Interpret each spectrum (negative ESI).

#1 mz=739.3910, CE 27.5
strong (>30%): 88.9880 [C2HO4-]
medium (5-30%): 60.9930 [CHO3-] 61.9883 89.0244 [C3H5O3-]
ID: Best ion formula, uncertain: C38H59O14-. (p = 0.57).

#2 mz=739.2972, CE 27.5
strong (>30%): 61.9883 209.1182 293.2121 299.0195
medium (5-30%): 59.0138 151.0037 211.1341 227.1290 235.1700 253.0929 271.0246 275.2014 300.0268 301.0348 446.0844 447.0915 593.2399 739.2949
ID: Mass differences fit C6H10O4 to 593.2399. Small ions: 59.0138 C2H3O2-. Formula: undetermined. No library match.

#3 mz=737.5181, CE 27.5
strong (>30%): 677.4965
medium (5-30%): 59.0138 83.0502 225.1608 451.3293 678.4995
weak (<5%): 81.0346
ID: Mass differences fit C2H4O2 to 677.4965. Small ions: 83.0502 C5H7O-, 59.0138 C2H3O2-. Formula: undetermined. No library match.

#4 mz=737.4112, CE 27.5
strong (>30%): 197.1182 [C11H17O3-] 277.2171 [C18H29O2-] 737.4111 [C39H61O13- precursor]
medium (5-30%): 59.0138 [C2H3O2-] 71.0138 [C3H3O2-] 179.1078 [C11H15O2-] 278.2205
weak (<5%): 69.0345 [C4H5O-] 101.0243 [C4H5O3-] 125.0968 [C8H13O-] 151.1128 [C10H15O-] 161.0971 [C11H13O-] 198.1215 253.0928 [C9H17O8-]
ID: Likely formula C39H62O13 ([M-H]-, ion C39H61O13-). (p = 0.77).

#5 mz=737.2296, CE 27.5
strong (>30%): 191.0560 [C7H11O6-]
medium (5-30%): 85.0295 [C4H5O2-] 337.0927 [C16H17O8-]
ID: Best ion formula, uncertain: C34H41O18-. (p = 0.79).

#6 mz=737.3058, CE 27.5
strong (>30%): 80.9651 [HO3S-] 737.3056 [C33H53O16S- precursor]
medium (5-30%): 71.0138 [C3H3O2-] 78.9859 [CH3O2S-] 79.9573 94.9808 [CH3O3S-] 134.9758 [C3H3O4S-] 148.9913 [C4H5O4S-] 152.9863 [C3H5O5S-] 164.9861 [C4H5O5S-] 209.1178 [C12H17O3-] 225.0073 [C6H9O7S-]
weak (<5%): 61.9882 85.0295 [C4H5O2-] 87.0087 [C3H3O3-] 106.9810 [C2H3O3S-] 125.0242 [C6H5O3-] 509.1695 [C21H33O12S-]
ID: Best ion formula, uncertain: C33H53O16S-. (p = 0.77).

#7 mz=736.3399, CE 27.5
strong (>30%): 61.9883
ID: Ranked ion formulas (unconfirmed): C46H46N3O6- (score 0.15, explains 91%). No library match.

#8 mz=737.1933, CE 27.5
strong (>30%): 191.0560 [C7H11O6-] 229.0140 339.0504 [C18H11O7-] 513.1035 [C25H21O12-]
medium (5-30%): 85.0295 [C4H5O2-] 93.0344 [C6H5O-] 109.0295 [C6H5O2-] 157.0294 159.0451 [C10H7O2-] 175.0397 [C10H7O3-] 267.0660 [C16H11O4-] 277.0500 293.0455 [C17H9O5-] 295.0608 [C17H11O5-] 321.0400 514.1073 705.1663 [C32H33O18- loss of CH4O] 737.1931 [C33H37O19- precursor]
ID: Likely formula C33H38O19 ([M-H]-, ion C33H37O19-). (p = 0.76).

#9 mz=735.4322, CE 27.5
strong (>30%): 223.1338 [C13H19O3-] 293.2121 [C18H29O3-]
medium (5-30%): 59.0138 [C2H3O2-] 195.1390 [C12H19O2-] 205.1231 [C13H17O2-] 224.1373 253.0927 [C9H17O8-] 275.2013 [C18H27O2-] 294.2155 459.2231 [C22H35O10-]
weak (<5%): 71.0138 [C3H3O2-] 101.0244 [C4H5O3-]
ID: Best ion formula, uncertain: C40H63O12-. (p = 0.51).

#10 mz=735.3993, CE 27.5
strong (>30%): 80.9651 [HO3S-] 735.3985 [C36H63O13S- precursor]
medium (5-30%): 71.0137 [C3H3O2-] 78.9857 [CH3O2S-] 79.9573 94.9808 [CH3O3S-] 134.9759 [C3H3O4S-] 148.9913 [C4H5O4S-] 152.9855 164.9862 [C4H5O5S-] 225.0073 [C6H9O7S-]
weak (<5%): 61.9882 122.9756 [C2H3O4S-]
ID: Likely formula C36H64O13S ([M-H]-, ion C36H63O13S-). (p = 0.88).

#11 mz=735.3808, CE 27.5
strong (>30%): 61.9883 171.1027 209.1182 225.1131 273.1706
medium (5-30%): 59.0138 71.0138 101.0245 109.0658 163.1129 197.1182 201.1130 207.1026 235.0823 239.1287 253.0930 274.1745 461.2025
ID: Small ions: 163.1129 C11H15O-, 109.0658 C7H9O-, 101.0245 C4H5O3-, 71.0138 C3H3O2-, 59.0138 C2H3O2-. Formula: undetermined. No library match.

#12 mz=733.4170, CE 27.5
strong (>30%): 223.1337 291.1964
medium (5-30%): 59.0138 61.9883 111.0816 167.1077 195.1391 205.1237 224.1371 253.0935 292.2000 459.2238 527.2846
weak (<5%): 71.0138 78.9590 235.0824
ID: Small ions: 111.0816 C7H11O-, 59.0138 C2H3O2-. Formula: undetermined. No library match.

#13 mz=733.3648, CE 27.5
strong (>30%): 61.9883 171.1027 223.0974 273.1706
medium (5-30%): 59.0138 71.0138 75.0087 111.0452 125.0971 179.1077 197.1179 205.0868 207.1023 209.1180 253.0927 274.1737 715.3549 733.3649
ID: Mass differences fit H2O to 715.3549. Small ions: 171.1027 C9H15O3-, 125.0971 C8H13O-, 111.0452 C6H7O2-, 75.0087 C2H3O3-, 71.0138 C3H3O2-, 59.0138 C2H3O2-. Formula: undetermined. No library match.

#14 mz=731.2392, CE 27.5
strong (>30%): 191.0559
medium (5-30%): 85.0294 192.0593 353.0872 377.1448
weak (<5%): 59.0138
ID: Ranked ion formulas (unconfirmed): C32H43O19- (score 0.69, explains 92%). The first would be C32H44O19 as [M-H]-. Assuming C32H43O19-: main product ions: 377.1448 C16H25O10-, 353.0872 C16H17O9-, 191.0559 C7H11O6-, 85.0294 C4H5O2-, 59.0138 C2H3O2-. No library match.

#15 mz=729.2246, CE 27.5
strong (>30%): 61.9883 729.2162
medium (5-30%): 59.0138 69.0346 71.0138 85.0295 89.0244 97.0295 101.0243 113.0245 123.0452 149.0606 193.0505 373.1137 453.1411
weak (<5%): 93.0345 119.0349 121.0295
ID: Composition C32H41O19-; not identified further.

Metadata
Source given for the study: Nyssa sinensis
MS platform: Q Exactive
Title: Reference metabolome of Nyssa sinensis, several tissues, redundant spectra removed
